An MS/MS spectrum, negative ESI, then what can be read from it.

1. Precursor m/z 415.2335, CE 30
341.0047 (I=20);
206.1672 (I=17) = C14H22O-•;
143.0711 (I=28) = C7H11O3-;
87.0090 (I=31) = C3H3O3-;
59.0137 (I=100) = C2H3O2-
Call: Ion formula probably C21H35O8-. (p = 0.59) The spectrum may be mixed. RT 16.4 min.

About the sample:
Organism or sample type: Caenorhabditis elegans
Acquired on: Thermo Orbitrap ID-X Tribrid
Medium: NGM plates with OP50, 51 mM NaCl
Time: day 1 adult
Method: negative mode lipidomics, C18
Material: whole worms (day 1 adults)
Genotype: wild type
Sample: sample source: C.Elegans tissue
Project: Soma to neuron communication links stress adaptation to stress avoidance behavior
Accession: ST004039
